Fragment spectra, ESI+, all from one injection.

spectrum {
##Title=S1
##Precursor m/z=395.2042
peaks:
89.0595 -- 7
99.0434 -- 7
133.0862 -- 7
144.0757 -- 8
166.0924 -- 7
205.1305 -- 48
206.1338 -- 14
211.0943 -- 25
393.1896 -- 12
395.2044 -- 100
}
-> Ion formula probably C19H32NaO7+. Another ion of the same compound would help confirm this. Eluted at 205 s.

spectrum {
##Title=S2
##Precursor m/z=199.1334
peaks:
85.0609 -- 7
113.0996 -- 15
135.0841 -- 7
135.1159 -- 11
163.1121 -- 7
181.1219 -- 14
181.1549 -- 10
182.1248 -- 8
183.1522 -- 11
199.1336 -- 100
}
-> Ion formula probably C11H19O3+. Eluted at 247 s.

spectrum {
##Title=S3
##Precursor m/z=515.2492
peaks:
133.1017 -- 27 C10H13+
135.1166 -- 17 C10H15+
137.0963 -- 27 C9H13O+
145.0489 -- 18 C6H9O4+
191.1441 -- 100 C13H19O+
192.1467 -- 26
209.1539 -- 39 C13H21O2+
211.1709 -- 34
307.1041 -- 14 C12H19O9+
497.2356 -- 13 C25H37O10+ loss of H2O
}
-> C25H39O11+; most likely C25H38O11 as [M+H]+. No structure assigned. Eluted at 214 s.
Chance of each structure for C25H38O11 [M+H]+: 0.09 CC1=CC(=O)CC(C)(C)C1C=CC(C)OC1OC(CO)C(O)C(OC(=O)CC(C)(O)CC(=O)O)C1O (in silico); 0.09 CC1=CC(=O)CC(C)(C)C1C=CC(C)OC1OC(COC(=O)CC(C)(O)CC(=O)O)C(O)C(O)C1O (in silico); 0.82 none of these

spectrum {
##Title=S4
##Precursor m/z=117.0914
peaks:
75.0431 -- 9 C3H7O2+ loss of C3H6
81.0706 -- 2 C6H9+ loss of 2 H2O
83.0495 -- 3 C5H7O+ loss of CH6O
84.0537 -- 2
87.0461 -- 15
89.0598 -- 11 C4H9O2+ loss of C2H4
90.0590 -- 1
98.9880 -- 3
99.0808 -- 2 C6H11O+ loss of H2O
117.0916 -- 100 C6H13O2+ (precursor)
}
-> C6H13O2+; most likely C6H12O2 as [M+H]+. No structure assigned. Class: Fatty Acyls. Eluted at 223 s.
Chance of each structure for C6H12O2 [M+H]+: 0.37 hexanoate, CCCCCC(=O)O; 0.07 4-Methylvaleric acid, CC(C)CCC(=O)O; 0.04 2-Methylvaleric Acid, CCCC(C)C(=O)O; 0.03 2,2-dimethylbutyric acid, CCC(C)(C)C(=O)O; 0.03 2-ethylbutyric acid, CCC(CC)C(=O)O; 0.46 none of these

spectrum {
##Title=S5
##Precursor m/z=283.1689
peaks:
99.0459 -- 5
107.0495 -- 100 C7H7O+
108.0527 -- 14
133.0667 -- 10
137.0957 -- 7 C9H13O+
147.0803 -- 5 C10H11O+
189.1261 -- 13
247.1363 -- 4
266.1482 -- 6
283.1679 -- 43 C19H23O2+ (precursor)
}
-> Ion formula probably C19H23O2+. Possibly formed in the source. Eluted at 231 s.

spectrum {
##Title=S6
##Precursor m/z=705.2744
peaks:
140.0481 -- 9
161.0974 -- 9
181.0501 -- 100 C9H9O4+
182.0517 -- 10
199.0592 -- 11 C9H11O5+
237.1488 -- 9 C14H21O3+
343.1016 -- 15 C15H19O9+
351.2089 -- 9 C27H27+
365.1924 -- 11 C27H25O+
379.2138 -- 10 C21H31O6+
}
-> C35H45O15+; most likely C35H44O15 as [M+H]+. No structure assigned. Class: Lignan glycosides. A better scan would help confirm this. Eluted at 226 s.
Chance of each structure for C35H44O15 [M+H]+: 0.13 COc1cc(CC(CO)C(CO)Cc2ccc(OC3OC(COC(=O)c4cc(OC)c(O)c(OC)c4)C(O)C(O)C3O)c(OC)c2)ccc1O (in silico); 0.87 none of these

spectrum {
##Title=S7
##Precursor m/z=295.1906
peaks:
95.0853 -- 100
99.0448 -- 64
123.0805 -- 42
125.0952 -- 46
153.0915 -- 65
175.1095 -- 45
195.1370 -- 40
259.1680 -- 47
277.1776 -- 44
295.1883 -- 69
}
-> Composition C17H27O4+; not identified further. Eluted at 207 s.

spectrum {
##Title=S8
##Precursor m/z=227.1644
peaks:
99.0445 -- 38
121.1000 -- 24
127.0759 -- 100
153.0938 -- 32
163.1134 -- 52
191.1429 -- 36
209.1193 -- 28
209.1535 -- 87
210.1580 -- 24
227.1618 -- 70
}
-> Composition C13H23O3+; not identified further. A better scan would help confirm this. Eluted at 224 s.

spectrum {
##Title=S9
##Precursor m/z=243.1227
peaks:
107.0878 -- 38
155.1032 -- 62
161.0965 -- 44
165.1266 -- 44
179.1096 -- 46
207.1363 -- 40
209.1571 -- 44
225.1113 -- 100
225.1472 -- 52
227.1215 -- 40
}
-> Ion formula probably C12H19O5+. Much of the strong signal is not assigned to this ion. Eluted at 229 s.

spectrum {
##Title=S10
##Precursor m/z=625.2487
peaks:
181.0501 -- 100 C9H9O4+
182.0516 -- 10
199.0599 -- 7 C9H11O5+
201.1298 -- 3
247.1343 -- 5 C15H19O3+
265.1435 -- 29 C15H21O4+
266.1479 -- 6
325.0916 -- 4
343.1021 -- 22 C15H19O9+
344.1081 -- 4
}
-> [M+H]+ of C30H40O14; a weak lead is COc1cc(C(=O)OCC2OC(OC3CC4(C)COC(C)(C3)C4(O)C=CC(C)=CC(=O)O)C(O)C(O)C2O)cc(OC)c1O or something close to it. Eluted at 215 s.
Chance of each structure for C30H40O14 [M+H]+: 0.61 COc1cc(C(=O)OCC2OC(OC3CC4(C)COC(C)(C3)C4(O)C=CC(C)=CC(=O)O)C(O)C(O)C2O)cc(OC)c1O; 0.39 none of these

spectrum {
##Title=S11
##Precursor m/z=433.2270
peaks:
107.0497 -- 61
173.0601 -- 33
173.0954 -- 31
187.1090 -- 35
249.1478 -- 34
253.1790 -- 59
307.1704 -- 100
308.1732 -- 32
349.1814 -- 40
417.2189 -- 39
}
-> Fragments with one fitting formula: 107.0497 C7H7O+. Eluted at 226 s.

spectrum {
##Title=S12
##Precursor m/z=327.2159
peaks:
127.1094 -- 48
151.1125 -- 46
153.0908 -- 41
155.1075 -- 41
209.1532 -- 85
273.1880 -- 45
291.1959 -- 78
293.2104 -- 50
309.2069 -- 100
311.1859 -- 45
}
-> Ion formula probably C18H31O5+. Eluted at 243 s.

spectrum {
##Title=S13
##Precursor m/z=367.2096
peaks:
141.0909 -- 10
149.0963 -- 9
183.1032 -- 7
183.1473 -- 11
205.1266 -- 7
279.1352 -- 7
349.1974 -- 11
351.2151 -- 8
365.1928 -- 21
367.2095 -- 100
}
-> Ion formula probably C20H31O6+. This spectrum alone may not be enough to confirm it. Eluted at 202 s.

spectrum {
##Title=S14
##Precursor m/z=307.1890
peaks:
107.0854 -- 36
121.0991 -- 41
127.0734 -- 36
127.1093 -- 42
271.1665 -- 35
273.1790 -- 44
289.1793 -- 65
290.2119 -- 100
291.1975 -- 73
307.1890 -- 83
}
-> Ion formula probably C18H27O4+. This spectrum alone may not be enough to confirm it. Much of the strong signal is not assigned to this ion. Eluted at 236 s.

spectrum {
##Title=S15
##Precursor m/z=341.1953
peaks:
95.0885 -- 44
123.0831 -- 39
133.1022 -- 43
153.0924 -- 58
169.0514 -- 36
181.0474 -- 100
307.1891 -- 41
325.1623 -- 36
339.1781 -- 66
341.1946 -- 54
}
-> Ion formula probably C18H29O6+. A better scan would help confirm this. Eluted at 208 s.

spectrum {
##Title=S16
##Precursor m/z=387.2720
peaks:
147.0816 -- 5
177.1265 -- 5 C12H17O+
178.1209 -- 11 C9H17NNaO+
205.1308 -- 100 C10H18N2NaO+
206.0852 -- 4
206.1378 -- 14
207.1012 -- 8
223.1487 -- 5 C17H19+
265.1370 -- 6
385.2925 -- 6
}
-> Composition C20H36N4NaO2+; not identified further. A better scan would help confirm this. Eluted at 212 s.

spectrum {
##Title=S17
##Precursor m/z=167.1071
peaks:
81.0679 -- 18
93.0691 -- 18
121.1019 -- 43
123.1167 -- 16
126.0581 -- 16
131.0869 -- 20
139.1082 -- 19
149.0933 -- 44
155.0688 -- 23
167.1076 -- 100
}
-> C10H15O2+; most likely C10H14O2 as [M+H]+. No structure assigned. Eluted at 208 s.

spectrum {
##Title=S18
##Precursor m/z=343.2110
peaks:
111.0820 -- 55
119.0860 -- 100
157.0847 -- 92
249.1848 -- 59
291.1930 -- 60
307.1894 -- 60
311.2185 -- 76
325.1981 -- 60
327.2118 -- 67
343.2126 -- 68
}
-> Ion formula probably C18H31O6+. A better scan would help confirm this. Eluted at 247 s.

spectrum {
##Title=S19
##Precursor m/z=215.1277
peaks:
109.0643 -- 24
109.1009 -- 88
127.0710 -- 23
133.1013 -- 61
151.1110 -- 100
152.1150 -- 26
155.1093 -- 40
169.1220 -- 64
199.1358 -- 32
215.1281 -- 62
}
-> Composition C11H19O4+; not identified further. Eluted at 242 s.

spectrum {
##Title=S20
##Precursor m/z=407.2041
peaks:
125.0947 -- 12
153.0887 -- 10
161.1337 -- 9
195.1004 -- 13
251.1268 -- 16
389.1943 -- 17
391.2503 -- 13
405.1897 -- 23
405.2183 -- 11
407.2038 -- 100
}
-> Ion formula probably C20H32NaO7+. Eluted at 235 s.

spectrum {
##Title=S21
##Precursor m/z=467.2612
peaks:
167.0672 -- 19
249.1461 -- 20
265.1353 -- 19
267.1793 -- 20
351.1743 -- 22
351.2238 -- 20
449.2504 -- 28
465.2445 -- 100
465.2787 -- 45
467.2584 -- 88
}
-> Precursor loses H2O to 449.2504. Eluted at 236 s.

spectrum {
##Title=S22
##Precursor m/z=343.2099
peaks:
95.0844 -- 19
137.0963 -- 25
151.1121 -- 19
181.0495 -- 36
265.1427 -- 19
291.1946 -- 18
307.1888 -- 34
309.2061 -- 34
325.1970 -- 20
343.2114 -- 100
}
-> Ion formula probably C18H31O6+. A better scan would help confirm this. Eluted at 224 s.

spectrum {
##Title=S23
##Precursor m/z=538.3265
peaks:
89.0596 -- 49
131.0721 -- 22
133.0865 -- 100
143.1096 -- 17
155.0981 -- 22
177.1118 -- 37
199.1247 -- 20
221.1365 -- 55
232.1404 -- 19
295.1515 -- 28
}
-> Fragments with one fitting formula: 133.0865 C6H13O3+, 89.0596 C4H9O2+. Commonly read as 133.0865 (polyethylene glycol unit), 89.0596 (polyethylene glycol unit), though other structures fit. Eluted at 225 s.

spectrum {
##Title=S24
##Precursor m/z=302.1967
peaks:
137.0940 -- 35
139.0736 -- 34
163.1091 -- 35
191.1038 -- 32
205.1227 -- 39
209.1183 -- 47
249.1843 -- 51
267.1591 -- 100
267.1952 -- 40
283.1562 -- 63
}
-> Ion formula probably C15H28NO5+. Much of the strong signal is not assigned to this ion. Eluted at 208 s.

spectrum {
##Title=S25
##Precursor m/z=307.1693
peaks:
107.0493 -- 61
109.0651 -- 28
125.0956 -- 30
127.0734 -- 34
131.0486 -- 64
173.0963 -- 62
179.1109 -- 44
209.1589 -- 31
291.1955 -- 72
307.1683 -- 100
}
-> Composition C21H23O2+; not identified further. Possibly formed in the source. Much of the strong signal is not assigned to this ion. Eluted at 231 s.

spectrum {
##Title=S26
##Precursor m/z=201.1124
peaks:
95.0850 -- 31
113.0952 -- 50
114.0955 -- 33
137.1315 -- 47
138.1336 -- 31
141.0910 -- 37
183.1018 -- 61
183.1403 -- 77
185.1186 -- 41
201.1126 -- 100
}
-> C10H17O4+; most likely C10H16O4 as [M+H]+. No structure assigned. Much of the strong signal is not assigned to this ion. Eluted at 222 s.

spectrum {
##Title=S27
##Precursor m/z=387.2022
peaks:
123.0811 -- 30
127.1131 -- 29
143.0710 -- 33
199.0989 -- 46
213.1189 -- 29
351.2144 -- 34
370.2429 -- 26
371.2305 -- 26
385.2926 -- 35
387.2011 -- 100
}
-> Ion formula probably C19H31O8+. Another ion of the same compound would help confirm this. Much of the strong signal is not assigned to this ion. Eluted at 247 s.

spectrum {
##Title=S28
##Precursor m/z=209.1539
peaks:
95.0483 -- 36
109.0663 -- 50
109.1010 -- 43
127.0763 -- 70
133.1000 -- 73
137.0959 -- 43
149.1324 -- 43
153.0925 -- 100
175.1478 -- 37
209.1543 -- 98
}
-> Composition C13H21O2+; not identified further. A better scan would help confirm this. Eluted at 230 s.

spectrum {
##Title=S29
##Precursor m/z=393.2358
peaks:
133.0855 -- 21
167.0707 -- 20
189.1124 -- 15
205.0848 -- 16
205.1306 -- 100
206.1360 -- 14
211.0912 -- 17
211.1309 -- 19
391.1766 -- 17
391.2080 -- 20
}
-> Not annotated. Eluted at 207 s.

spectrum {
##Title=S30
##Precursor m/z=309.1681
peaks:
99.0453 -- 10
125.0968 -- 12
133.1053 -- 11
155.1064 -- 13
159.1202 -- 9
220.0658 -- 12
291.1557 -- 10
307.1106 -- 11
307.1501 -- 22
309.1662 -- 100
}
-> Ion formula probably C15H26NaO5+. Eluted at 198 s.

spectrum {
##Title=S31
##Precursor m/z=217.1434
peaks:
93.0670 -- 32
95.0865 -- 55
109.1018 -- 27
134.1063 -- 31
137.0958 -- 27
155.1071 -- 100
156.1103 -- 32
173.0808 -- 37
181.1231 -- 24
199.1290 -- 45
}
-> Ion formula probably C11H21O4+. Eluted at 237 s.

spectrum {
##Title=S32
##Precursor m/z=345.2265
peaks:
113.0952 -- 46 C7H13O+
135.0810 -- 40 C9H11O+
137.0986 -- 54
155.1070 -- 88 C9H15O2+
173.1180 -- 100 C9H17O3+
291.1958 -- 42 C18H27O3+ loss of 3 H2O
311.2197 -- 36
327.2146 -- 40 C18H31O5+ loss of H2O
343.2070 -- 46
345.2263 -- 72 C18H33O6+ (precursor)
}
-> Ion formula probably C18H33O6+. Eluted at 231 s.

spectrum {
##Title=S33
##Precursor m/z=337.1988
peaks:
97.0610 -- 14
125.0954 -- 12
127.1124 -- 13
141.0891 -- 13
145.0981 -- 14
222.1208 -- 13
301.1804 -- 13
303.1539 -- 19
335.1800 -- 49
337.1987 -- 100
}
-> Fragments with one fitting formula: 127.1124 C8H15O+. Eluted at 229 s.

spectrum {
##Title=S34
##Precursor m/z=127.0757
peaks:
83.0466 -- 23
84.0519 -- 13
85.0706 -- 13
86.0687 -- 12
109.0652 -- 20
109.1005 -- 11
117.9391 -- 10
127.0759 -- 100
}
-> Ion formula probably C7H11O2+. Eluted at 227 s.

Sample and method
Listed for the study as a whole: Homo sapiens, environmental samples
Acquired on: maXis
Preparation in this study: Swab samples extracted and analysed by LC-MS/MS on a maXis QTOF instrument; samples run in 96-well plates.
Material: house wall surface
Study: Amazon skin and environmental samples
Accession: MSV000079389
